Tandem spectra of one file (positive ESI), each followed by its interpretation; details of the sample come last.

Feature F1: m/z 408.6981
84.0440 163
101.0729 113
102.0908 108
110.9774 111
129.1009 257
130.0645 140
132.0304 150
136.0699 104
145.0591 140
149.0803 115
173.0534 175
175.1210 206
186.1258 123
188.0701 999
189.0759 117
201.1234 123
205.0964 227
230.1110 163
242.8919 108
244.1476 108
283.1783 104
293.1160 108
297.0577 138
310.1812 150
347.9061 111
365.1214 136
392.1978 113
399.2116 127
Fragments with one fitting formula: 130.0645 C9H8N+, 84.0440 C4H6NO+. Commonly read as 84.0440 (glutamate or glutamine fragment), though other structures fit. Elutes at 117 s.

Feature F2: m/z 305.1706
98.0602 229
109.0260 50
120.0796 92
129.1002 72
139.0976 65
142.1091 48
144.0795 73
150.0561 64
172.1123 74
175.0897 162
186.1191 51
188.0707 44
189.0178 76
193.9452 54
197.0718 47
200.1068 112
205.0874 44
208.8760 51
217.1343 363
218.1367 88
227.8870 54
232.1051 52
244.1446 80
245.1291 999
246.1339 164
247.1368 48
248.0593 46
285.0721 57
Fragments with one fitting formula: 139.0976 C6H11N4+, 98.0602 C5H8NO+. Elutes at 121 s.

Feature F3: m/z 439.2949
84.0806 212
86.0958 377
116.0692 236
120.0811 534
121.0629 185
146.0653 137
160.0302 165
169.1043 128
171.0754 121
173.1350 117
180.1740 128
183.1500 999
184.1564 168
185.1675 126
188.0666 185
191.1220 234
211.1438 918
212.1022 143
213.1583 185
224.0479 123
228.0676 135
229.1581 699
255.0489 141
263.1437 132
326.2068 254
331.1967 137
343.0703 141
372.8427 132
Tentative composition C27H39N2O3+. (p = 0.53). Elutes at 161 s.

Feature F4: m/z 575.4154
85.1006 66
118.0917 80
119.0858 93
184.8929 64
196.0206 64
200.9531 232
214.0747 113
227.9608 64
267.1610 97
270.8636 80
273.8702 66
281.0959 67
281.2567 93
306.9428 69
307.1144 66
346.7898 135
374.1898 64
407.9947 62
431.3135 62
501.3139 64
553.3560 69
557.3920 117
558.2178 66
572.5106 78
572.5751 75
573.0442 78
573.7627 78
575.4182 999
Fragments with one fitting formula: 119.0858 C9H11+, 85.1006 C6H13+. Elutes at 408 s.

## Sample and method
Mass spectrometer: maXis
Extract: methanol
Run type: medium control
Time: 72 h anaerobic incubation
Strain: Peptoniphilus lacrimalis DNF00528
Medium: fecal culture medium with bile salts
Method: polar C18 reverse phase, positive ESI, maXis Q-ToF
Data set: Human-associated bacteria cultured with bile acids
Keywords: bacteria, cultures, bile acids, anaerobes, LC-MS/MS, metabolomics
